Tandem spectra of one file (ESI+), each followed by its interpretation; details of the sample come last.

Scan(id="S1", z="1+", pepmass=371.2589, mz_values=[81.0699, 101.0598, 157.1010, 168.0573, 191.0291, 211.1488, 253.1945, 270.1984, 273.9043, 335.0479, 335.2386, 353.2482], intensity_values=[12, 13, 13, 12, 12, 18, 17, 48, 14, 15, 24, 100], annotation=["C6H9+", "C5H9O2+", "C12H13+", "C12H8O+•", "", "C16H19+", "C19H25+", "C19H26O+•", "", "", "", "C24H33O2+ loss of H2O"])
ID: Composition C24H35O3+; not identified further. Likely class: Steroids and steroid derivatives. This scan alone may not settle the call. (p = 0.94). Retention time: 214 s.

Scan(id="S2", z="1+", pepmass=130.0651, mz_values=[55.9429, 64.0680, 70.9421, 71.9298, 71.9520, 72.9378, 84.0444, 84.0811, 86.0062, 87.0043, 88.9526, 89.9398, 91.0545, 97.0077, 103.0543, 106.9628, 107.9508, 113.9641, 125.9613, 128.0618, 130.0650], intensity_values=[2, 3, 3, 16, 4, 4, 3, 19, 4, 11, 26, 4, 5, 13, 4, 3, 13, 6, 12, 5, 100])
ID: Composition C9H8N+; not identified further. Another ion of the same compound would help confirm this. Retention time: 225 s.

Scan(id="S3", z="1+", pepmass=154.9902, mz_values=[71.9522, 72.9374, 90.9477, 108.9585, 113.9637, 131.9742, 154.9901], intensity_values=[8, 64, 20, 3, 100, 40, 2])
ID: Reads as inorganic or metal-containing ion. (p = 0.80). Retention time: 208 s.

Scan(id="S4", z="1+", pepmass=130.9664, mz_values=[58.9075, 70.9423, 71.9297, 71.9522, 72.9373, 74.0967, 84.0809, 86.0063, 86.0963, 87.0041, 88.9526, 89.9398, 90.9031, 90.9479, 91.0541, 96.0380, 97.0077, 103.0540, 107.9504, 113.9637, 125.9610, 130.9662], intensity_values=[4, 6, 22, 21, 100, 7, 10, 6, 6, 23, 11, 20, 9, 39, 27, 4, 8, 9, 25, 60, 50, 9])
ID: Reads as inorganic or metal-containing ion. (p = 0.80). Retention time: 213 s.

Scan(id="S5", z="1+", pepmass=271.2055, mz_values=[84.9600, 84.9701, 95.0861, 123.1174, 138.1842, 147.1175, 161.1329, 167.9104, 197.1328, 213.1640, 224.2488, 253.1959, 271.2057], intensity_values=[7, 6, 7, 6, 7, 10, 13, 7, 14, 12, 8, 42, 100], annotation=["", "", "C7H11+", "C9H15+", "", "C11H15+", "C12H17+", "", "C15H17+ loss of C4H10O", "C16H21+ loss of C3H6O", "", "C19H25+ loss of H2O", "precursor"])
ID: Composition C19H27O+; not identified further. Likely class: Steroids and steroid derivatives. (p = 1.00). Retention time: 208 s.
Possible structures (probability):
- androstanedione, CC12CCC3C(CCC4CC(=O)CCC43C)C1CCC2=O as [M+H-H2O]+ 30%
- Dehydroepiandrosterone, CC12CCC3C(CC=C4CC(O)CCC43C)C1CCC2=O as [M+H-H2O]+ 14%
- Androsta-3,5-dien-17-one, CC12CCC3C(CC=C4C=CCCC43C)C1CCC2=O as [M+H]+ 7%
- CC12CCC3C(CCC4CC(O)=CCC43C)C1CCC2=O as [M+H-H2O]+ 4%
- other 45%

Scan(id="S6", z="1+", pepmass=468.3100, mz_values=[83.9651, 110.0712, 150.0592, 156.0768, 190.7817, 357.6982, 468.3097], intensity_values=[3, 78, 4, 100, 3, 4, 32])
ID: Fragments with one fitting formula: 156.0768 C6H10N3O2+, 110.0712 C5H8N3+. Commonly read as 110.0712 (histidine immonium), though other structures fit. Retention time: 215 s.

Scan(id="S7", z="1+", pepmass=325.1519, mz_values=[71.0290, 107.0490, 146.0578, 153.8120, 202.0837, 203.0860, 325.1567], intensity_values=[5, 8, 14, 7, 100, 7, 12], annotation=["", "C7H7O+", "C7H9NNaO+", "", "C10H13NNaO2+", "", ""])
ID: Ion formula probably C17H22N2NaO3+. This scan alone may not settle the call. (p = 0.86). Retention time: 211 s.

Scan(id="S8", z="1+", pepmass=194.1175, mz_values=[58.0656, 70.9418, 71.9521, 107.0491, 109.1333, 111.9681, 112.9666, 112.9783, 129.9788, 130.9890, 135.0440, 136.0474, 144.1130, 148.9769, 148.9995, 194.1174], intensity_values=[19, 1, 34, 4, 1, 9, 2, 11, 6, 13, 58, 5, 1, 1, 1, 100], annotation=["C3H8N+", "", "", "C7H7O+ loss of C4H9NO", "", "", "", "", "", "", "C8H7O2+ loss of C3H9N", "", "", "", "", "precursor"])
ID: Likely formula C11H16NO2 ([M]+, ion C11H16NO2+). (p = 0.81). Retention time: 223 s.
Possible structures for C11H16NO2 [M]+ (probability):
- (4-carboxyphenyl)methyl-trimethylazanium, C[N+](C)(C)Cc1ccc(C(=O)O)cc1 48%
- (3-carboxyphenyl)methyl-trimethylazanium, C[N+](C)(C)Cc1cccc(C(=O)O)c1 3%
- other 49%

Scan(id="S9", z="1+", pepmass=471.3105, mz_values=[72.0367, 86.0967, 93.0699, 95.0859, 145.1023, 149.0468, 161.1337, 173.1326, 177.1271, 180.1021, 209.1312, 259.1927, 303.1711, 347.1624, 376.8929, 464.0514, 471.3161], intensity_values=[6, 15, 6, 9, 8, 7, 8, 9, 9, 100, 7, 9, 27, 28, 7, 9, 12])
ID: Fragments with one fitting formula: 173.1326 C13H17+, 95.0859 C7H11+, 93.0699 C7H9+, 86.0967 C5H12N+. Commonly read as 86.0967 (leucine or isoleucine immonium), though other structures fit. Retention time: 227 s.

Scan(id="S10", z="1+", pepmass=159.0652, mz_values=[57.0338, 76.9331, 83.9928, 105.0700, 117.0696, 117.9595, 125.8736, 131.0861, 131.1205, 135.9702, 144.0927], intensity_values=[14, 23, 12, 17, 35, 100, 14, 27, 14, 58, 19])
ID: Reads as inorganic or metal-containing ion. This scan alone may not settle the call. (p = 0.78). Retention time: 233 s.

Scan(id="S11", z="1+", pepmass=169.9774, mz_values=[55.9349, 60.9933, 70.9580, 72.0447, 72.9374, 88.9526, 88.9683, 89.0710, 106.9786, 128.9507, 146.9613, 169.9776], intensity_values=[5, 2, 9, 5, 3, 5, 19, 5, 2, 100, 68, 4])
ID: Reads as inorganic or metal-containing ion. (p = 0.80). Retention time: 224 s.

Scan(id="S12", z="1+", pepmass=278.2105, mz_values=[74.8904, 80.9479, 101.0599, 178.1593, 200.9550, 209.1920, 278.2112], intensity_values=[5, 10, 12, 20, 6, 5, 100], annotation=["", "", "C5H9O2+", "C12H20N+", "", "", "precursor"])
ID: Likely formula C17H27NO2 ([M+H]+, ion C17H28NO2+). This scan alone may not settle the call. (p = 0.75). Retention time: 212 s.

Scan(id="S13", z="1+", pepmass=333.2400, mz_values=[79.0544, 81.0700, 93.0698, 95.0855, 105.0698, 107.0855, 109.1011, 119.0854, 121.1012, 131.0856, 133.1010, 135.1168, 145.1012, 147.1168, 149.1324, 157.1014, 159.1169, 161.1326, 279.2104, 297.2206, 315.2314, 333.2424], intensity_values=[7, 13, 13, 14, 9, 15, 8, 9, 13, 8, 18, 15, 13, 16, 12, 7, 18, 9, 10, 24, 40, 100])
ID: Tentative formulas, best first: C15H34N4O2P+, score 0.09. Fragments with one fitting formula: 149.1324 C11H17+, 135.1168 C10H15+, 133.1010 C10H13+, 131.0856 C10H11+, 121.1012 C9H13+, 119.0854 C9H11+, 109.1011 C8H13+, 107.0855 C8H11+, 105.0698 C8H9+, 95.0855 C7H11+, 93.0698 C7H9+, 81.0700 C6H9+, 79.0544 C6H7+. Retention time: 238 s.

Scan(id="S14", z="1+", pepmass=349.2373, mz_values=[81.0700, 93.0699, 95.0857, 105.0700, 107.0854, 119.0853, 121.1011, 133.1011, 135.1169, 145.1014, 147.1169, 149.0959, 157.1013, 159.1166, 171.1173, 253.1936, 271.2063, 295.2055, 313.2155, 319.2256, 331.2277, 349.2375], intensity_values=[11, 10, 8, 29, 25, 10, 9, 12, 24, 13, 37, 7, 8, 14, 10, 8, 10, 28, 28, 10, 47, 100], annotation=["C6H9+", "C7H9+", "C7H11+", "C8H9+", "C8H11+", "C9H11+", "C9H13+", "C10H13+", "C10H15+", "C11H13+", "C11H15+", "C10H13O+", "C12H13+", "C12H15+", "C13H15+", "", "C19H27O+ loss of C2H6O3", "C21H27O+ loss of 3 H2O", "C21H29O2+ loss of 2 H2O", "C20H31O3+ loss of CH2O", "C21H31O3+ loss of H2O", "precursor"])
ID: Tentatively Alfadolone, CC12CC(=O)C3C(CCC4CC(O)CCC43C)C1CCC2C(=O)CO or a related isomer (C21H32O4, [M+H]+). (p = 0.67). Retention time: 228 s.
Possible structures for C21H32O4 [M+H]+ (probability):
- Alfadolone, CC12CC(=O)C3C(CCC4CC(O)CCC43C)C1CCC2C(=O)CO 46%
- CC(=O)C1(O)CCC2C3CCC4CC(O)CCC4(C)C3C(=O)CC21C 20%
- CC(=O)C1CCC2C3CCC4CC(O)C(O)CC4(C)C3C(=O)CC12C 7%
- other 27%

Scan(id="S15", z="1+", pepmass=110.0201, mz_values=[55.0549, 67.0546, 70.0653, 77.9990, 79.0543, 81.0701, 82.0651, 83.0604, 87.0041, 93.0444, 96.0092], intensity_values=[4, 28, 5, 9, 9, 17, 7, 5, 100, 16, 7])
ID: Likely magnesium adduct ion: MgC2H4N3O+. This scan alone may not settle the call. (p = 0.90). Retention time: 215 s.

Scan(id="S16", z="1+", pepmass=315.1221, mz_values=[68.9750, 70.0656, 107.0495, 121.0647, 123.0443, 133.0646, 149.0602, 155.0336, 165.0549, 192.2048, 279.0999, 297.1124], intensity_values=[4, 4, 25, 4, 24, 100, 26, 4, 8, 4, 8, 19], annotation=["", "", "C7H7O+", "", "C7H7O2+", "C9H9O+", "C9H9O2+", "C7H7O4+", "C9H9O3+", "", "", "C18H17O4+ loss of H2O"])
ID: Tentatively 6-Hydroxyenterolactone, O=C1OCC(Cc2cccc(O)c2)C1Cc1cc(O)ccc1O or a related isomer (C18H18O5, [M+H]+). Likely class: Furanoid lignans. (p = 0.52). Retention time: 215 s.
Possible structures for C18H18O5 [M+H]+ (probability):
- 5-Hydroxyenterolactone, O=C1OCC(Cc2cccc(O)c2)C1Cc1cc(O)cc(O)c1 26%
- 4'-Hydroxyenterolactone, O=C1OCC(Cc2ccc(O)c(O)c2)C1Cc1cccc(O)c1 10%
- 4-Hydroxyenterolactone, O=C1OCC(Cc2cccc(O)c2)C1Cc1ccc(O)c(O)c1 8%
- 6'-Hydroxyenterolactone, O=C1OCC(Cc2cc(O)ccc2O)C1Cc1cccc(O)c1 4%
- 6-Hydroxyenterolactone, O=C1OCC(Cc2cccc(O)c2)C1Cc1cc(O)ccc1O 4%
- other 48%

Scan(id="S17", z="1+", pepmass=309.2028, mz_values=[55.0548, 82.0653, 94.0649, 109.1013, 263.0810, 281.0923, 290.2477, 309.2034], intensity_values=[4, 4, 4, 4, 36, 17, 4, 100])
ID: Fragments with one fitting formula: 109.1013 C8H13+, 94.0649 C6H8N+, 82.0653 C5H8N+, 55.0548 C4H7+. Retention time: 233 s.

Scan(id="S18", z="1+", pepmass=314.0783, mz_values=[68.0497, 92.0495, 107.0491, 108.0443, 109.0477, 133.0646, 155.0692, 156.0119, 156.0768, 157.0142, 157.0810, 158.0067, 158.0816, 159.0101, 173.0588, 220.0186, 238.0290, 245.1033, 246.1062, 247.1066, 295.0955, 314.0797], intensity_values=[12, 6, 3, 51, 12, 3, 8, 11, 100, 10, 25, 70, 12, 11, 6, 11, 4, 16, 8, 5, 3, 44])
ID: Fragments with one fitting formula: 156.0768 C6H10N3O2+, 108.0443 C6H6NO+, 92.0495 C6H6N+, 68.0497 C4H6N+. Retention time: 218 s.

Scan(id="S19", z="1+", pepmass=309.0865, mz_values=[100.0109, 206.0837, 208.9743, 230.7406, 235.0875, 251.9490, 263.0812, 264.0856, 281.0918, 282.0943, 309.0864], intensity_values=[1, 7, 1, 1, 2, 1, 100, 9, 41, 5, 91], annotation=["", "", "", "", "", "", "C16H11N2O2+ loss of CH2O2", "", "C16H13N2O3+ loss of CO", "", "precursor"])
ID: Likely Flazin, O=C(O)c1cc2c([nH]c3ccccc32)c(-c2ccc(CO)o2)n1 (C17H12N2O4, [M+H]+). (p = 0.75). Retention time: 229 s.
Possible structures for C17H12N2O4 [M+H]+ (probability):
- Flazin, O=C(O)c1cc2c([nH]c3ccccc32)c(-c2ccc(CO)o2)n1 75%
- other 25%

Scan(id="S20", z="1+", pepmass=593.3333, mz_values=[57.9634, 83.0857, 126.0916, 166.0862, 178.0851, 180.1023, 301.1542, 343.1670, 344.1705, 344.2303, 345.1799, 346.1831, 375.8749, 468.2483, 470.2636, 593.3306], intensity_values=[4, 6, 11, 31, 5, 8, 6, 7, 8, 5, 100, 10, 6, 43, 21, 33], annotation=["", "C6H11+", "C7H12NO+", "C9H12NO2+", "", "C10H14NO2+", "C17H21N2O3+", "", "", "", "C19H25N2O4+", "", "", "C26H34N3O5+", "C26H36N3O5+", "precursor"])
ID: Tentatively Urobilinogen, CCC1=C(C)C(Cc2[nH]c(Cc3[nH]c(CC4NC(=O)C(C)=C4CC)c(C)c3CCC(=O)O)c(CCC(=O)O)c2C)NC1=O (C33H44N4O6, [M+H]+). Likely class: Tetrapyrroles and derivatives. (p = 0.53). Retention time: 229 s.
Possible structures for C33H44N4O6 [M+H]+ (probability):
- Urobilinogen, CCC1=C(C)C(Cc2[nH]c(Cc3[nH]c(CC4NC(=O)C(C)=C4CC)c(C)c3CCC(=O)O)c(CCC(=O)O)c2C)NC1=O 53%
- other 47%

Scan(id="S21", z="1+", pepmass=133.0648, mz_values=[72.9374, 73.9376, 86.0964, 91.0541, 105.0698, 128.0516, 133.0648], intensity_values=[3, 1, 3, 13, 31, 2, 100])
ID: Neutral losses: CO to 105.0698, C2H2O to 91.0541. Fragments with one fitting formula: 105.0698 C8H9+, 91.0541 C7H7+, 86.0964 C5H12N+. Commonly read as 91.0541 (benzyl or tropylium), though other structures fit. Retention time: 220 s.

Scan(id="S22", z="1+", pepmass=333.0626, mz_values=[61.0391, 93.0699, 95.0855, 107.0858, 121.1009, 135.1174, 145.1017, 147.1174, 159.1171, 169.9781, 169.9927, 297.2194, 333.0622], intensity_values=[3, 6, 6, 5, 4, 7, 5, 5, 6, 3, 4, 6, 100], annotation=["", "C7H9+", "C7H11+", "C8H11+", "C9H13+", "", "", "", "", "", "", "", "precursor"])
ID: Composition C12H14N4NaO4S+; not identified further. Likely class: Benzene and substituted derivatives. Another ion of the same compound would help confirm this. (p = 0.98). Retention time: 228 s.

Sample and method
Source: Rattus
Instrument: Q Exactive
Preparation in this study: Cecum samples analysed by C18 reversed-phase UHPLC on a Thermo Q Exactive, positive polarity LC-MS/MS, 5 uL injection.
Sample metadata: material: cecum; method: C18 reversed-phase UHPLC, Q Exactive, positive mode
Title: SEED - Rat Cecum
